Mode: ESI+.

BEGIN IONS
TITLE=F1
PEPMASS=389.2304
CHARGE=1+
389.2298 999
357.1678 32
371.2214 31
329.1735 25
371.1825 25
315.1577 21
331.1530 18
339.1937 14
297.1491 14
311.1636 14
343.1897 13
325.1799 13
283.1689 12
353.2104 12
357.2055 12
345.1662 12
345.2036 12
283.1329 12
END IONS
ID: No confident match or formula. tR 7.9 min.

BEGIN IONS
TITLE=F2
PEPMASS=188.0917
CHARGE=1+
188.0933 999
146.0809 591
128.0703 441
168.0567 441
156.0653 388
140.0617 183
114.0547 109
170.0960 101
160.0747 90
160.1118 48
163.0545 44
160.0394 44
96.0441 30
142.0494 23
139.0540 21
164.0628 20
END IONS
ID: Ion formula probably C8H14NO4+. Estimated probability 0.53. tR 2.6 min.
Peak formulas, by exact mass: 156.0653 C7H10NO3+ (CH4O lost); 146.0809 C6H12NO3+ (C2H2O lost); 128.0703 C6H10NO2+ (C2H4O2 lost); 114.0547 C5H8NO2+ (C3H6O2 lost); 96.0441 C5H6NO+ (C3H8O3 lost)

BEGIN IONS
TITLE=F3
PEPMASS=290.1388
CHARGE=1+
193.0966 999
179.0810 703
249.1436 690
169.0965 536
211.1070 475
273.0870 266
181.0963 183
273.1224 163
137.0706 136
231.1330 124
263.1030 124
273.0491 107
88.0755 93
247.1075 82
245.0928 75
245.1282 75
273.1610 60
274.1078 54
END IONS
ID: Low-mass fragments fit 169.0965 C8H13N2O2+, 137.0706 C7H9N2O+, 88.0755 C4H10NO+. tR 1.2 min.

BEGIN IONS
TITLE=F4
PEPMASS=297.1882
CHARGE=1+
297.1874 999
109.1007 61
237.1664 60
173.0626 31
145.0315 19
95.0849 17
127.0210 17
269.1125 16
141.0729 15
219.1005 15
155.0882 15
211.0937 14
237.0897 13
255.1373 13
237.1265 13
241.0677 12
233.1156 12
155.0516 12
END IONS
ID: Precursor loses C2H4O2 to 237.1664. Candidate ion formulas, none certain: C17H29O2S+ 0.58. If C17H29O2S+: fragment formulas: 237.1664 C15H25S+, 173.0626 C8H13O2S+, 155.0882 C9H15S+, 155.0516 C8H11OS+, 145.0315 C6H9O2S+, 141.0729 C8H13S+, 127.0210 C6H7OS+, 109.1007 C8H13+, 95.0849 C7H11+. tR 4.5 min.

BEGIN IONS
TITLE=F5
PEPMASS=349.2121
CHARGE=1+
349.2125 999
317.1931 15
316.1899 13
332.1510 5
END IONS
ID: Ion formula probably C19H29N2O4+. tR 4.2 min.

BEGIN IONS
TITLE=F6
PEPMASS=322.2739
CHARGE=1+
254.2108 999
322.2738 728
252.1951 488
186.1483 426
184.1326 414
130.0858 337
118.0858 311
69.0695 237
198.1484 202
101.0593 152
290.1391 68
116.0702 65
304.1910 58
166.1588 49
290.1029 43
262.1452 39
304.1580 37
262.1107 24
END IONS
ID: Ion C20H36NO2+, likely [M+H]+ of C20H35NO2; structure open. Estimated probability 0.87. tR 6.8 min.
Peak formulas, by exact mass: 322.2738 C20H36NO2+ (precursor); 254.2108 C15H28NO2+ (C5H8 lost); 252.1951 C15H26NO2+ (C5H10 lost); 198.1484 C11H20NO2+; 186.1483 C10H20NO2+; 184.1326 C10H18NO2+; 166.1588 C11H20N+; 130.0858 C6H12NO2+; 118.0858 C5H12NO2+; 116.0702 C5H10NO2+; 101.0593 C5H9O2+; 69.0695 C5H9+

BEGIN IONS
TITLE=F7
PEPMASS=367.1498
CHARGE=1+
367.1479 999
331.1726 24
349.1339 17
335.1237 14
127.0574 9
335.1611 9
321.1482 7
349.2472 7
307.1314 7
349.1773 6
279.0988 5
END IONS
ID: Ion formula probably C17H23N2O7+. This spectrum alone may not be enough to confirm it. tR 4.3 min.

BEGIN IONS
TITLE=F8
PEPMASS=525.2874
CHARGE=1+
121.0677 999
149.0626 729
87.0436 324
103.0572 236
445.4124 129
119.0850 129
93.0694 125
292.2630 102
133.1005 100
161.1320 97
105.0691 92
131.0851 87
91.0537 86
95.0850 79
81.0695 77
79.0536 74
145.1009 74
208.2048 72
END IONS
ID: Candidate ion formulas, none certain: C28H45O7S+ 0.73. If right, neutral C28H44O7S, [M+H]+. If C28H45O7S+: assigned ions: 161.1320 C12H17+, 149.0626 C6H13O2S+, 145.1009 C11H13+, 133.1005 C10H13+, 131.0851 C10H11+, 121.0677 C5H13OS+, 119.0850 C9H11+, 105.0691 C8H9+, 103.0572 C5H11S+, 95.0850 C7H11+, 93.0694 C7H9+, 91.0537 C7H7+, 87.0436 C4H7O2+, 81.0695 C6H9+, 79.0536 C6H7+. tR 8.2 min.

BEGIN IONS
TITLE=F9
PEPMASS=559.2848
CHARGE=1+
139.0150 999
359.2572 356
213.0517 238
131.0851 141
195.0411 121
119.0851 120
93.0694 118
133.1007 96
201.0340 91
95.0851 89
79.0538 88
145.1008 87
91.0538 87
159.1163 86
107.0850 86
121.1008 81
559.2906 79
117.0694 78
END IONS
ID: Ion formula probably C28H48O7PS+. Estimated probability 0.85. tR 8.8 min.
Peak formulas, by exact mass: 359.2572 C23H35O3+; 213.0517 C6H14O6P+; 201.0340 C5H14O4PS+; 195.0411 C6H12O5P+; 159.1163 C12H15+; 145.1008 C11H13+; 139.0150 C3H8O4P+; 133.1007 C10H13+; 131.0851 C10H11+; 121.1008 C9H13+; 119.0851 C9H11+; 117.0694 C9H9+; 107.0850 C8H11+; 95.0851 C7H11+; 93.0694 C7H9+; 91.0538 C7H7+; 79.0538 C6H7+

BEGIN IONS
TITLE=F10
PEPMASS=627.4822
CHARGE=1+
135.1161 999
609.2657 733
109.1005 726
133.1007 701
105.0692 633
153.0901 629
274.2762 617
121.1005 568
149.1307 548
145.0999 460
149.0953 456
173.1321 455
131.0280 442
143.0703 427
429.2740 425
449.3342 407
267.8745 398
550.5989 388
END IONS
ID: Ion formula probably C36H67O8+. A better scan would help confirm this. tR 7.4 min.

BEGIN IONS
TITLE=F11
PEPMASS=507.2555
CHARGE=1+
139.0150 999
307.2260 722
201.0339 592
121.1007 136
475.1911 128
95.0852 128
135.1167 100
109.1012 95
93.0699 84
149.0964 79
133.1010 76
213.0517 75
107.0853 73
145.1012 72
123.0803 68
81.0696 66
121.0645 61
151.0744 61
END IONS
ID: Low-mass fragments fit 135.1167 C10H15+, 133.1010 C10H13+, 123.0803 C8H11O+, 121.1007 C9H13+, 121.0645 C8H9O+, 109.1012 C8H13+, 107.0853 C8H11+, 95.0852 C7H11+, 93.0699 C7H9+, 81.0696 C6H9+. tR 7.9 min.

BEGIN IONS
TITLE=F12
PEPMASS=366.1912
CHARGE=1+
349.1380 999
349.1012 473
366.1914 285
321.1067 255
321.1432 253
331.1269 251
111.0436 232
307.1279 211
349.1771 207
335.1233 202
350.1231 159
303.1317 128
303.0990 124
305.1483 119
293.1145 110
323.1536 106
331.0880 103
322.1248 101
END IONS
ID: Low-mass fragments fit 111.0436 C6H7O2+. tR 2.4 min.

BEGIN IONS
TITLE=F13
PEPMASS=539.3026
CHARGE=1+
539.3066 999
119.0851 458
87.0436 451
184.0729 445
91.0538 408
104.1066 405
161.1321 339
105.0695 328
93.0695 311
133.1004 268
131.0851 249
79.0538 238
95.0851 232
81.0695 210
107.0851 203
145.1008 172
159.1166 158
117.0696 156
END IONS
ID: Low-mass fragments fit 161.1321 C12H17+, 159.1166 C12H15+, 145.1008 C11H13+, 133.1004 C10H13+, 131.0851 C10H11+, 119.0851 C9H11+, 117.0696 C9H9+, 107.0851 C8H11+, 105.0695 C8H9+, 104.1066 C5H14NO+, 95.0851 C7H11+, 93.0695 C7H9+, 91.0538 C7H7+, 87.0436 C4H7O2+, 81.0695 C6H9+, 79.0538 C6H7+. Possible markers: 104.1066 (choline), 91.0538 (benzyl or tropylium). tR 8.6 min.

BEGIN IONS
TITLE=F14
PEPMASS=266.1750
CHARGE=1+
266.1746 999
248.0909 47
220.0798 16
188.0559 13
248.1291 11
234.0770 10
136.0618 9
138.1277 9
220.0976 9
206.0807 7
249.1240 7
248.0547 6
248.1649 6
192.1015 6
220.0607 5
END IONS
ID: Ion formula probably C15H24NO3+. This spectrum alone may not be enough to confirm it. tR 1.5 min.

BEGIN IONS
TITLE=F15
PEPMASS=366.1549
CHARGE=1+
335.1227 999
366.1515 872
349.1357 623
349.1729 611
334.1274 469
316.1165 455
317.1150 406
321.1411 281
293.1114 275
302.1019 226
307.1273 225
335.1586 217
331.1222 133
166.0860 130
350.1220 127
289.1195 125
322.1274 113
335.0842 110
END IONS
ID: Ion formula probably C18H24NO7+. This spectrum alone may not be enough to confirm it. tR 3.5 min.

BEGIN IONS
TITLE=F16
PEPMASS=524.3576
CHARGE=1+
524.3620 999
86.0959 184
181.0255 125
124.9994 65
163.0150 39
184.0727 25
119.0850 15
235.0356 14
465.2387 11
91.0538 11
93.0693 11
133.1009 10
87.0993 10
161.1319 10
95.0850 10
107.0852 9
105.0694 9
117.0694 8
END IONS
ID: Low-mass fragments fit 161.1319 C12H17+, 133.1009 C10H13+, 119.0850 C9H11+, 107.0852 C8H11+, 95.0850 C7H11+, 93.0693 C7H9+, 91.0538 C7H7+, 86.0959 C5H12N+. tR 8.7 min.

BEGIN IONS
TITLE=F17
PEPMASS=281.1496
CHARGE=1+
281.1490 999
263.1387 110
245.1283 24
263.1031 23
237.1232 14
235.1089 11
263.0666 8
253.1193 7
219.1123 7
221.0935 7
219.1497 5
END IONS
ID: Ion formula probably C14H21N2O4+. A better scan would help confirm this. Estimated probability 0.78. tR 0.7 min.
Peak formulas, by exact mass: 281.1490 C14H21N2O4+ (precursor); 263.1387 C14H19N2O3+ (H2O lost); 245.1283 C14H17N2O2+ (2 H2O lost); 237.1232 C12H17N2O3+ (C2H4O lost); 219.1123 C12H15N2O2+ (C2H6O2 lost)

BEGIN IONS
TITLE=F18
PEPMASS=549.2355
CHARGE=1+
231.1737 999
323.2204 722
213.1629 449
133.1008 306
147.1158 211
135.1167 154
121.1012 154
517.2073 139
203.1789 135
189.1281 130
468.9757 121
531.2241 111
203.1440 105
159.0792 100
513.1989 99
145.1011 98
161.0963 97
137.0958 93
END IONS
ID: A weak lead: SQMG 16:4, C25H40O11S, [M+H]+. Estimated probability 0.63. tR 7.8 min.
Peak formulas, by exact mass: 531.2241 C25H39O10S+ (H2O lost); 517.2073 C24H37O10S+ (CH4O lost); 323.2204 C19H31O4+; 231.1737 C16H23O+; 213.1629 C16H21+; 203.1789 C15H23+; 161.0963 C11H13O+; 159.0792 C11H11O+; 147.1158 C11H15+; 145.1011 C11H13+; 137.0958 C9H13O+; 135.1167 C10H15+; 133.1008 C10H13+; 121.1012 C9H13+

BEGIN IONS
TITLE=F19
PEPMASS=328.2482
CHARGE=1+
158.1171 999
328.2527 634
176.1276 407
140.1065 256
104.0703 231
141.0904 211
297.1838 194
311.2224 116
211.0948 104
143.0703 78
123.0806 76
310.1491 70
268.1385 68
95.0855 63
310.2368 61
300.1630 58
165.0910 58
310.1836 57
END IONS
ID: Candidate ion formulas, none certain: C18H34NO4+ 0.93. If right, neutral C18H33NO4, [M+H]+. If C18H34NO4+: assigned ions: 310.2368 C18H32NO3+, 176.1276 C8H18NO3+, 165.0910 C10H13O2+, 158.1171 C8H16NO2+, 143.0703 C7H11O3+, 141.0904 C8H13O2+, 140.1065 C8H14NO+, 123.0806 C8H11O+, 104.0703 C4H10NO2+, 95.0855 C7H11+. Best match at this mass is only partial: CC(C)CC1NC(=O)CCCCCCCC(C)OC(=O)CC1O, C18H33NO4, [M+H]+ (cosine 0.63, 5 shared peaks). tR 6.7 min.

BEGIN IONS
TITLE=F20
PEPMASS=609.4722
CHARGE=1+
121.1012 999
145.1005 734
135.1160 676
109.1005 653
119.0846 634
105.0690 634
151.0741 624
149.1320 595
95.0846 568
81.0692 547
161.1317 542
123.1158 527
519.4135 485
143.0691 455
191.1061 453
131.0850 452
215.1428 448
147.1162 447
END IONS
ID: Low-mass fragments fit 161.1317 C12H17+, 149.1320 C11H17+, 147.1162 C11H15+, 145.1005 C11H13+, 135.1160 C10H15+, 131.0850 C10H11+, 119.0846 C9H11+, 109.1005 C8H13+, 105.0690 C8H9+, 81.0692 C6H9+. tR 7.7 min.

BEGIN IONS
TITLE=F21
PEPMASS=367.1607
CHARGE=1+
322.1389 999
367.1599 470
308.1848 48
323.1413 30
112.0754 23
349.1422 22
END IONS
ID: Precursor loses CH3NO to 322.1389. Candidate ion formulas, none certain: C16H23N4O6+ 0.28. tR 3.7 min.

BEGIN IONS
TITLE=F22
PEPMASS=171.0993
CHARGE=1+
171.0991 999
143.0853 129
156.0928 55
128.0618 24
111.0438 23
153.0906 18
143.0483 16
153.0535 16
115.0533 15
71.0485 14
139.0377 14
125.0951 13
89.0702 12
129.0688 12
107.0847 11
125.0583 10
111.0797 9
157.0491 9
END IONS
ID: Low-mass fragments fit 153.0906 C9H13O2+, 125.0951 C8H13O+, 111.0797 C7H11O+, 111.0438 C6H7O2+, 107.0847 C8H11+, 71.0485 C4H7O+. tR 3.3 min.

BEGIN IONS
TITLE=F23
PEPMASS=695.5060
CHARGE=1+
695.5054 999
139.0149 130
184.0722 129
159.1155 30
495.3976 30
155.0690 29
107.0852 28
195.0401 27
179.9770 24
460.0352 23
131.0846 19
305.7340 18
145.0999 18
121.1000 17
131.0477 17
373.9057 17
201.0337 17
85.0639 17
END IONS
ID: Low-mass fragments fit 131.0846 C10H11+, 107.0852 C8H11+. tR 8.7 min.

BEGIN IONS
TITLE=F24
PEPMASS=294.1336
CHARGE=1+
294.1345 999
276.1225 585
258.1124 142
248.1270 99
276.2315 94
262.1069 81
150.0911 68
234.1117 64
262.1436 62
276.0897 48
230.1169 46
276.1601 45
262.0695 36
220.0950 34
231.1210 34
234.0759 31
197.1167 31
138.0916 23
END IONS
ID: Precursor loses H2O to 276.1225, CH4O to 262.1069, 2 H2O to 258.1124, CH2O2 to 248.1270. Candidate ion formulas, none certain: C15H20NO5+ 0.96. If right, neutral C15H19NO5, [M+H]+. If C15H20NO5+: fragment formulas: 276.1225 C15H18NO4+, 262.1069 C14H16NO4+, 248.1270 C14H18NO3+, 234.1117 C13H16NO3+, 234.0759 C12H12NO4+, 230.1169 C14H16NO2+, 220.0950 C12H14NO3+, 197.1167 C11H17O3+, 150.0911 C9H12NO+. tR 4.3 min.

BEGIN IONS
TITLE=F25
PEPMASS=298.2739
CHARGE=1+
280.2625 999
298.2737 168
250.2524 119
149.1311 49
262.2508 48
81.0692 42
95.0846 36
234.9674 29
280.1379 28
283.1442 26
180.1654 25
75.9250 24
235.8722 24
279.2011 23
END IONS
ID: A weak lead: SPB 18:2;O2, C18H35NO2, [M+H]+. Estimated probability 0.64. tR 8.4 min.
Peak formulas, by exact mass: 298.2737 C18H36NO2+ (precursor); 280.2625 C18H34NO+ (H2O lost); 250.2524 C17H32N+ (CH4O2 lost); 149.1311 C11H17+; 81.0692 C6H9+

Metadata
Source given for the study: environmental samples
Mass spectrometer: LTQ Orbitrap Elite
Extract: PPL solid-phase extraction
Latitude and longitude as deposited: 32.58 N, 117.14 W
Material: seawater or river water
Setting: pier ocean water
Method: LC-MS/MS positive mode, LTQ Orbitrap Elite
Site: Imperial Beach
Title: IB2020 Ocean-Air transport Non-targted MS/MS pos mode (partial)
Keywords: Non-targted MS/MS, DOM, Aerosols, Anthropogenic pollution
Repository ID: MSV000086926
